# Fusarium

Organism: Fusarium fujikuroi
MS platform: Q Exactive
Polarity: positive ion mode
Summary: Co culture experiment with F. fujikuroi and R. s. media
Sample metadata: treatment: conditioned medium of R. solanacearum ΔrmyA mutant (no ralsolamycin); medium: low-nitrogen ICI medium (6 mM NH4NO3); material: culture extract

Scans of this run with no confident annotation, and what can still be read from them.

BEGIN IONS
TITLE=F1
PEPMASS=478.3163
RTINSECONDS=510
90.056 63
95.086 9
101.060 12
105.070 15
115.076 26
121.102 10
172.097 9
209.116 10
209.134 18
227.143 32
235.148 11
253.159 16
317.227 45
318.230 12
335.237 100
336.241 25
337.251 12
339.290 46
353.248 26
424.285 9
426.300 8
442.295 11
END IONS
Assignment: C27H44NO6+; most likely C27H43NO6 as [M+H]+. No structure assigned. (p = 0.87).
Annotated peaks: 90.056: C3H8NO2+; 95.086: C7H11+; 101.060: C5H9O2+; 105.070: C8H9+; 115.076: C6H11O2+; 121.102: C9H13+; 172.097: C8H14NO3+; 209.134: C16H17+; 227.143: C16H19O+; 235.148: C18H19+; 253.159: C18H21O+; 317.227: C24H29+; 335.237: C24H31O+; 339.290: C21H39O3+; 353.248: C24H33O2+; 424.285: C27H38NO3+; 442.295: C27H40NO4+

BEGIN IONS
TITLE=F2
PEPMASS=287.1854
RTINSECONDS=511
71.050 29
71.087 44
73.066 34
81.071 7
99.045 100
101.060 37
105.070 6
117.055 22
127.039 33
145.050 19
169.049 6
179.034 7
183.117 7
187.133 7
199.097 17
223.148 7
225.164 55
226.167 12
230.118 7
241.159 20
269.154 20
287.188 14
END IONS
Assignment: By mass alone: 127.039 C6H7O3+, 117.055 C5H9O3+, 105.070 C8H9+, 101.060 C5H9O2+, 99.045 C5H7O2+, 81.071 C6H9+, 73.066 C4H9O+, 71.087 C5H11+, 71.050 C4H7O+.

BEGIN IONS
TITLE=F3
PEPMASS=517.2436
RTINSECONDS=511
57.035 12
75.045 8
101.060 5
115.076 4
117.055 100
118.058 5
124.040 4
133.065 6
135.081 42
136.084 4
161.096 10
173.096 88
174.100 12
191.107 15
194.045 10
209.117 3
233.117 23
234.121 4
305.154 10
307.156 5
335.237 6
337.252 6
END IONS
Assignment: By mass alone: 135.081 C9H11O+, 117.055 C5H9O3+, 101.060 C5H9O2+, 75.045 C3H7O2+.

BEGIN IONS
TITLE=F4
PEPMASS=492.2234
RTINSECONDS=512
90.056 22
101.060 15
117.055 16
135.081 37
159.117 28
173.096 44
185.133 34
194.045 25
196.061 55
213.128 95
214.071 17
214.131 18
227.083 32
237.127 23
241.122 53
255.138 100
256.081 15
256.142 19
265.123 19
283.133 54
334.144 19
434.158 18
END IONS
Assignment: C25H34NO9+; most likely C25H33NO9 as [M+H]+. No structure assigned. (p = 0.78).
Annotated peaks: 90.056: C3H8NO2+; 101.060: C5H9O2+; 117.055: C5H9O3+; 135.081: C9H11O+; 159.117: C12H15+; 173.096: C12H13O+; 185.133: C14H17+; 194.045: C9H8NO4+; 196.061: C9H10NO4+; 213.128: C15H17O+; 214.071: C9H12NO5+; 237.127: C17H17O+; 241.122: C16H17O2+; 255.138: C17H19O2+; 265.123: C18H17O2+; 283.133: C18H19O3+; 434.158: C22H26O9+•

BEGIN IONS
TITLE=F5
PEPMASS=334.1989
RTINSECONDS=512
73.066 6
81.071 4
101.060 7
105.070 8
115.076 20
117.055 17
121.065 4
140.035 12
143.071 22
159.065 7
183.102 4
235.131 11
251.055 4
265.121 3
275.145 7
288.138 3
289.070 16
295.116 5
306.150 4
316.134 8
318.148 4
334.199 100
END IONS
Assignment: C17H29NNaO4+; most likely C17H29NO4 as [M+Na]+. No structure assigned. Another ion of the same compound would help confirm this. (p = 0.88).
Annotated peaks: 73.066: C4H9O+; 81.071: C6H9+; 101.060: C5H9O2+; 105.070: C8H9+; 115.076: C6H11O2+; 117.055: C5H9O3+; 121.065: C8H9O+; 140.035: C6H6NO3+; 143.071: C7H11O3+; 159.065: C7H11O4+; 183.102: C10H15O3+; 235.131: C12H20NaO3+; 334.199: C17H29NNaO4+ (precursor)

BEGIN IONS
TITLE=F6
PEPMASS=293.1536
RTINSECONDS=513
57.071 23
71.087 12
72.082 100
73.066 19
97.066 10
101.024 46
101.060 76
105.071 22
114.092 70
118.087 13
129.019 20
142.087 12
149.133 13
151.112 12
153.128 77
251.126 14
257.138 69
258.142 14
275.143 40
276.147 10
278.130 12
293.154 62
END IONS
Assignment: Mass differences fit H2O to 275.143. By mass alone: 142.087 C7H12NO2+, 118.087 C5H12NO2+, 114.092 C6H12NO+, 105.071 C8H9+, 101.060 C5H9O2+, 101.024 C4H5O3+, 97.066 C6H9O+, 73.066 C4H9O+, 72.082 C4H10N+.

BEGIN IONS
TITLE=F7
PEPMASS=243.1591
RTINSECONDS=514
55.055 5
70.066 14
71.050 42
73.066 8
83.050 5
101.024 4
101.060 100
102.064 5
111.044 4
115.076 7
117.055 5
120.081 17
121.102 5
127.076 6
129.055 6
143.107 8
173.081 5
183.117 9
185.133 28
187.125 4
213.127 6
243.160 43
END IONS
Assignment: By mass alone: 143.107 C8H15O2+, 129.055 C6H9O3+, 127.076 C7H11O2+, 120.081 C8H10N+, 115.076 C6H11O2+, 101.060 C5H9O2+, 83.050 C5H7O+, 73.066 C4H9O+, 71.050 C4H7O+, 70.066 C4H8N+. Often a marker: 120.081 (phenylalanine immonium); isomers are possible.

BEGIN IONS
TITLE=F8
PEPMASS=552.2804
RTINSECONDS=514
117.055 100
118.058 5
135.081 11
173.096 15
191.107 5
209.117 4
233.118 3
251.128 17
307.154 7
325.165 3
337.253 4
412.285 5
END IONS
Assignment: Tentative formulas, best first: C28H42NO10+ 0.79. Top candidate: [M+NH4]+ of C28H38O10. If C28H42NO10+: assigned ions: 412.285 C26H38NO3+, 307.154 C17H23O5+, 251.128 C14H19O4+, 191.107 C12H15O2+, 173.096 C12H13O+, 135.081 C9H11O+, 117.055 C5H9O3+.

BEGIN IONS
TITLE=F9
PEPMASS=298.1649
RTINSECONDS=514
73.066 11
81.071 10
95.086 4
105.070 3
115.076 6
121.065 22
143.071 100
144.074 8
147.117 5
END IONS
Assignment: C15H24NO5+; most likely C15H20O5 as [M+NH4]+. No structure assigned. (p = 0.85).
Annotated peaks: 73.066: C4H9O+; 81.071: C6H9+; 115.076: C6H11O2+; 121.065: C8H9O+; 143.071: C7H11O3+; 147.117: C11H15+

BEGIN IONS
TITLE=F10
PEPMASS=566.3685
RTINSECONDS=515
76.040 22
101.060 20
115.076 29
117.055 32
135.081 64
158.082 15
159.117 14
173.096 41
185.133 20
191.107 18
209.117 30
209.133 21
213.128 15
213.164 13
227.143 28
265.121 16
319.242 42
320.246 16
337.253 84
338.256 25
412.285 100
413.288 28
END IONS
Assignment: By mass alone: 159.117 C12H15+, 135.081 C9H11O+, 117.055 C5H9O3+, 115.076 C6H11O2+, 101.060 C5H9O2+, 76.040 C2H6NO2+.

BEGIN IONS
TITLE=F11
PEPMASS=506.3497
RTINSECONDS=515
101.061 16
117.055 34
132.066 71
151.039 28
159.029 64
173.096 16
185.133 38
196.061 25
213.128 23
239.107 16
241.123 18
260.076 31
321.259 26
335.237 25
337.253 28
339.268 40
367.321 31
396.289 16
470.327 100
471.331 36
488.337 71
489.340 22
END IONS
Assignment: Tentative composition C29H48NO6+. This scan alone may not settle the call. (p = 0.80).
Annotated peaks: 101.061: C5H9O2+; 117.055: C5H9O3+; 132.066: C5H10NO3+; 151.039: C8H7O3+; 159.029: C6H7O5+; 173.096: C12H13O+; 185.133: C14H17+; 196.061: C9H10NO4+; 213.128: C15H17O+; 239.107: C16H15O2+; 241.123: C16H17O2+; 339.268: C24H35O+; 367.321: C23H43O3+; 396.289: C23H40O5+•; 470.327: C29H44NO4+; 488.337: C29H46NO5+

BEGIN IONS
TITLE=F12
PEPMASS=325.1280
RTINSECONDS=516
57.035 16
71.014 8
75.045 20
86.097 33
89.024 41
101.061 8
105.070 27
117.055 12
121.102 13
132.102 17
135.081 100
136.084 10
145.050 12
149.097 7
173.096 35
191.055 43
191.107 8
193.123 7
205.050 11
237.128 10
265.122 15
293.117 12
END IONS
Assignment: By mass alone: 149.097 C10H13O+, 135.081 C9H11O+, 132.102 C6H14NO2+, 121.102 C9H13+, 117.055 C5H9O3+, 105.070 C8H9+, 101.061 C5H9O2+, 89.024 C3H5O3+, 86.097 C5H12N+, 75.045 C3H7O2+, 71.014 C3H3O2+. Often a marker: 86.097 (leucine or isoleucine immonium); isomers are possible.

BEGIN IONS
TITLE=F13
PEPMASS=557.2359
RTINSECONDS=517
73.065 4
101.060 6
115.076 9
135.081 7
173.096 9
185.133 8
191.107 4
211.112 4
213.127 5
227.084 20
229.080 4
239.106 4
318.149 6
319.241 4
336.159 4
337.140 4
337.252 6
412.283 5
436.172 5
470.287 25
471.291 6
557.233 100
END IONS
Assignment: By mass alone: 135.081 C9H11O+, 115.076 C6H11O2+, 101.060 C5H9O2+, 73.065 C4H9O+.

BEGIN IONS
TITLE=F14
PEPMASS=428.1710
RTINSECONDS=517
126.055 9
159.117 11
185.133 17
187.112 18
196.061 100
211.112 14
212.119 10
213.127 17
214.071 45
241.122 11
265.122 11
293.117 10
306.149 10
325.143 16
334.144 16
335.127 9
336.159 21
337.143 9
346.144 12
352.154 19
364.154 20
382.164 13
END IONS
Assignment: Reads as calcium adduct ion (CaC17H30N3O7+). (p = 0.65)

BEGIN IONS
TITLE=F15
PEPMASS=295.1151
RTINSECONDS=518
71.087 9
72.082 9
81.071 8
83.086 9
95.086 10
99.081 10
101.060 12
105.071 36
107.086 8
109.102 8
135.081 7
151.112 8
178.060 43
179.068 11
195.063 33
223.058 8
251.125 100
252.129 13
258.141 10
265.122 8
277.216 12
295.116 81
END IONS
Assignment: C13H20NaO6+; most likely C13H20O6 as [M+Na]+. No structure assigned. (p = 0.78).
Annotated peaks: 71.087: C5H11+; 81.071: C6H9+; 83.086: C6H11+; 95.086: C7H11+; 99.081: C6H11O+; 101.060: C5H9O2+; 105.071: C8H9+; 107.086: C8H11+; 109.102: C8H13+; 135.081: C9H11O+; 151.112: C10H15O+; 179.068: C8H12NaO3+; 195.063: C8H12NaO4+; 223.058: C9H12NaO5+; 251.125: C12H20NaO4+; 295.116: C13H20NaO6+ (precursor)

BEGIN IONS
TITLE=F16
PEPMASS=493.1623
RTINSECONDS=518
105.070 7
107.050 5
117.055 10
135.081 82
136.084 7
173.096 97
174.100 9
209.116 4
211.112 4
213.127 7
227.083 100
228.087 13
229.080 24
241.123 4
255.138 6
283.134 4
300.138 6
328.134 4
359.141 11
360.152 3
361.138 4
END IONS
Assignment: By mass alone: 135.081 C9H11O+, 117.055 C5H9O3+, 105.070 C8H9+.

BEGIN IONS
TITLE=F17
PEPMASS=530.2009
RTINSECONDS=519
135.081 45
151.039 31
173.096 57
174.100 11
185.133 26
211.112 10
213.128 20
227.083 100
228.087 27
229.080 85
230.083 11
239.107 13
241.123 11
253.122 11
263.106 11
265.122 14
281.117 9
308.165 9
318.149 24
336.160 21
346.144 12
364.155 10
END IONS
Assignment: Tentative composition C27H32NO10+. Another ion of the same compound would help confirm this. (p = 0.88).
Annotated peaks: 135.081: C9H11O+; 151.039: C8H7O3+; 173.096: C12H13O+; 185.133: C14H17+; 211.112: C15H15O+; 213.128: C15H17O+; 239.107: C16H15O2+; 241.123: C16H17O2+; 265.122: C18H17O2+; 308.165: C20H22NO2+; 318.149: C21H20NO2+; 336.160: C21H22NO3+; 346.144: C22H20NO3+; 364.155: C22H22NO4+

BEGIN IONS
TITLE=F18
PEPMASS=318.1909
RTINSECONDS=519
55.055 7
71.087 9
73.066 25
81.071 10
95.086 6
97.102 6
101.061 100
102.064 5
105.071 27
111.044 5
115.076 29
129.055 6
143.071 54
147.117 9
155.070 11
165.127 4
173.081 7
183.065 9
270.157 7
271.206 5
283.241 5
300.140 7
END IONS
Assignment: C15H28NO6+; most likely C15H24O6 as [M+NH4]+. No structure assigned. (p = 0.78).
Annotated peaks: 55.055: C4H7+; 71.087: C5H11+; 73.066: C4H9O+; 81.071: C6H9+; 95.086: C7H11+; 97.102: C7H13+; 101.061: C5H9O2+; 105.071: C8H9+; 111.044: C6H7O2+; 115.076: C6H11O2+; 129.055: C6H9O3+; 143.071: C7H11O3+; 147.117: C11H15+; 155.070: C8H11O3+; 173.081: C8H13O4+

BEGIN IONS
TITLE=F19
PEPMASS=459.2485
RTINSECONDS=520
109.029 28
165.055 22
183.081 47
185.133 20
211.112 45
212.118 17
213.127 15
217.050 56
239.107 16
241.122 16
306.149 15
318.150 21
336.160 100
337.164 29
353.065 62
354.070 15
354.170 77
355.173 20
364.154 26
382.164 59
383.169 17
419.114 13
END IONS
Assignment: Tentative composition C25H35N2O6+. (p = 0.79).
Annotated peaks: 109.029: C6H5O2+; 165.055: C9H9O3+; 183.081: C13H11O+; 185.133: C14H17+; 211.112: C15H15O+; 213.127: C15H17O+; 217.050: C12H9O4+; 239.107: C16H15O2+; 241.122: C16H17O2+; 336.160: C18H24O6+•; 354.170: C21H24NO4+

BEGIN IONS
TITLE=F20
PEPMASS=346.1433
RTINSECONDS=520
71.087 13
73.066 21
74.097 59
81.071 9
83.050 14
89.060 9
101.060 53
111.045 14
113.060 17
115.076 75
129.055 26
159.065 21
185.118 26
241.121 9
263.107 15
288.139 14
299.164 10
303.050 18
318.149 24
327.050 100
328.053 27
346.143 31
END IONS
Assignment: Tentative composition C22H20NO3+. Another ion of the same compound would help confirm this. (p = 0.76).
Annotated peaks: 71.087: C5H11+; 73.066: C4H9O+; 81.071: C6H9+; 83.050: C5H7O+; 101.060: C5H9O2+; 111.045: C6H7O2+; 113.060: C6H9O2+; 115.076: C6H11O2+; 129.055: C6H9O3+; 263.107: C18H15O2+; 288.139: C20H18NO+; 318.149: C21H20NO2+; 346.143: C22H20NO3+ (precursor)

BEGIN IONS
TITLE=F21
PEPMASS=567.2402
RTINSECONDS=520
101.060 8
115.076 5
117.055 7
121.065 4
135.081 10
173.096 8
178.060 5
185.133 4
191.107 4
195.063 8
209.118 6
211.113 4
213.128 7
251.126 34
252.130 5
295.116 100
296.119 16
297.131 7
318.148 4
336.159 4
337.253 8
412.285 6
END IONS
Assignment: Tentative composition C26H40NaO12+. (p = 0.65).
Annotated peaks: 101.060: C5H9O2+; 115.076: C6H11O2+; 117.055: C5H9O3+; 135.081: C9H11O+; 173.096: C12H13O+; 185.133: C14H17+; 191.107: C12H15O2+; 195.063: C8H12NaO4+; 209.118: C12H17O3+; 213.128: C15H17O+; 251.126: C12H20NaO4+; 295.116: C13H20NaO6+; 297.131: C13H22NaO6+; 337.253: C24H33O+

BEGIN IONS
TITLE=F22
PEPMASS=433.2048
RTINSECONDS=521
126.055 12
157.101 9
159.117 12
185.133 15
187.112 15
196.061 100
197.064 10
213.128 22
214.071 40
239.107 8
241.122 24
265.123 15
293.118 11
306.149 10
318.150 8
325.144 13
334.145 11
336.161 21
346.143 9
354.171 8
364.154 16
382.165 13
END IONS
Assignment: Reads as calcium adduct ion (CaC14H37N2O10+). (p = 0.54)
